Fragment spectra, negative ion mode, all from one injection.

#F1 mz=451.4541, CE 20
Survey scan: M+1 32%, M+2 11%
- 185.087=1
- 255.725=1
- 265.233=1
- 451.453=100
Best ion formula, uncertain: C30H59O2-. A better scan would help confirm this. Observed at 379 s.

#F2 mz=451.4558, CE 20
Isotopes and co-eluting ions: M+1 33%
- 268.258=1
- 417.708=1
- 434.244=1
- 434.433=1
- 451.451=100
The ion is C30H59O2-. A better scan would help confirm this. Observed at 381 s.

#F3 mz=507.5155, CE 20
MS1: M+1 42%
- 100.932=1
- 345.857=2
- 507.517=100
Best ion formula, uncertain: C34H67O2-. A better scan would help confirm this. Observed at 442 s.

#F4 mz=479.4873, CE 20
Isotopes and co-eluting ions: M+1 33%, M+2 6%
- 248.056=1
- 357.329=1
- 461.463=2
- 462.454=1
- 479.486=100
Best ion formula, uncertain: C32H63O2-. Observed at 412 s.

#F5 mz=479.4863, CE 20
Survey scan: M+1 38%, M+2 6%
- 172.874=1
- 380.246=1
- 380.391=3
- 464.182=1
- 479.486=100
Best ion formula, uncertain: C32H63O2-. Observed at 413 s.

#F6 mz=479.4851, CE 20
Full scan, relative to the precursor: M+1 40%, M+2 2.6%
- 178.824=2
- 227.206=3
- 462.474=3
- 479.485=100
C32H63O2-; most likely C32H64O2 as [M-H]-. No structure assigned. Observed at 410 s.

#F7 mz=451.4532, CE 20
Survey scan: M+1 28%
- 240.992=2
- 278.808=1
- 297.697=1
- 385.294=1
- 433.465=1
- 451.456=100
Best ion formula, uncertain: C30H59O2-. A better scan would help confirm this. Observed at 379 s.

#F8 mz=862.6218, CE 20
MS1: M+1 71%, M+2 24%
- 217.079=1
- 230.077=3
- 240.252=1
- 242.080=1 [C7H17NO6P-]
- 242.099=1 [C18H12N-]
- 249.039=1
- 252.051=1
- 263.058=3 [C13H11O6-]
- 264.057=1
- 271.113=1 [C20H15O-]
- 283.124=1
- 352.185=1
- 385.168=2 [C22H25O6-]
- 386.163=1 [C21H24NO6-]
- 422.266=1 [C20H41NO6P-]
- 453.248=1 [C24H37O8-]
- 521.307=4 [C22H50O11P-]
- 535.300=1
- 668.897=1
- 726.597=1 [C39H85NO8P- (C7H4O3 lost)]
- 828.642=2
- 862.623=100 [C46H89NO11P- precursor]
Best ion formula, uncertain: C46H89NO11P-. Observed at 418 s.

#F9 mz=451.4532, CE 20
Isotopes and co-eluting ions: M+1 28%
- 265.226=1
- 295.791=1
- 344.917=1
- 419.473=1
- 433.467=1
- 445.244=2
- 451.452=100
Best ion formula, uncertain: C30H59O2-. A better scan would help confirm this. Observed at 380 s.

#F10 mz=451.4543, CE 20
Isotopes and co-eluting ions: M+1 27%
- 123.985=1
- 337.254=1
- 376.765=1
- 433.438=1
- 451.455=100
The ion is C30H59O2-. A better scan would help confirm this. Observed at 379 s.

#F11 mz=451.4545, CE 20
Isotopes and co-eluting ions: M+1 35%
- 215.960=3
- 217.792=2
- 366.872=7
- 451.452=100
Best ion formula, uncertain: C30H59O2-. A better scan would help confirm this. Observed at 383 s.

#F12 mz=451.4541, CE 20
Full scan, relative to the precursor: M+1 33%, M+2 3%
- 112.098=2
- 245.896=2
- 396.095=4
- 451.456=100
Best ion formula, uncertain: C30H59O2-. A better scan would help confirm this. Observed at 382 s.

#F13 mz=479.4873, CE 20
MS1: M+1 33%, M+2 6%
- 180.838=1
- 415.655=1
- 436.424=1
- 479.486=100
Best ion formula, uncertain: C32H63O2-. Observed at 412 s.

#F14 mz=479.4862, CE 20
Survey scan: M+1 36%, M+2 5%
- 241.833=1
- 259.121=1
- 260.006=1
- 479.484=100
Best ion formula, uncertain: C32H63O2-. Observed at 411 s.

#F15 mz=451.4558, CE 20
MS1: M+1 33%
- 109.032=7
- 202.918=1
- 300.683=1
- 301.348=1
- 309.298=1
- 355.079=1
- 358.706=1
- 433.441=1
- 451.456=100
The ion is C30H59O2-. A better scan would help confirm this. Observed at 381 s.

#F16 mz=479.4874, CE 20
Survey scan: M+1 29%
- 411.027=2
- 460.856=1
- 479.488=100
The ion is C32H63O2-. A better scan would help confirm this. Observed at 415 s.

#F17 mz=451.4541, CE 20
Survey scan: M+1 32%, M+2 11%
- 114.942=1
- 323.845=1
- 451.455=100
Best ion formula, uncertain: C30H59O2-. A better scan would help confirm this. Observed at 378 s.

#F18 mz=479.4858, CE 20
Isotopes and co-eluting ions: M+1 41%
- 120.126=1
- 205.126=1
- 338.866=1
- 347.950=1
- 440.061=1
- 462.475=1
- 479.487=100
Best ion formula, uncertain: C32H63O2-. A better scan would help confirm this. Observed at 413 s.

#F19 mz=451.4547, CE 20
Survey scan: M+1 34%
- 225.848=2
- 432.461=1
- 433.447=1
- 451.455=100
C30H59O2-; most likely C30H60O2 as [M-H]-. No structure assigned. Observed at 381 s.

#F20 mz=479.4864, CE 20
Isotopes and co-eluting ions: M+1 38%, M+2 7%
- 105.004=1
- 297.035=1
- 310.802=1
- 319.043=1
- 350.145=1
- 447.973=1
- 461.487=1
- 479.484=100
Best ion formula, uncertain: C32H63O2-. A better scan would help confirm this. Observed at 412 s.

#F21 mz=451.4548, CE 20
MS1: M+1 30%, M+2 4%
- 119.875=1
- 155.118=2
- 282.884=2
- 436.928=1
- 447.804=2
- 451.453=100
Best ion formula, uncertain: C30H59O2-. A better scan would help confirm this. Observed at 382 s.

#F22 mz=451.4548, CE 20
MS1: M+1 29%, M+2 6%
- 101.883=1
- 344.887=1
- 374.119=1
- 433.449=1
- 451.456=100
The ion is C30H59O2-. A better scan would help confirm this. Observed at 380 s.

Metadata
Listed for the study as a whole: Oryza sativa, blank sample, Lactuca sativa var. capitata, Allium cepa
Mass spectrometer: Waters Xevo G2 Q-Tof
Sample metadata: growth med: soil (promix and vermiculite); cultivar: Naga tougan; organism: Benincasa hispida; tissue: leaf, stem
Data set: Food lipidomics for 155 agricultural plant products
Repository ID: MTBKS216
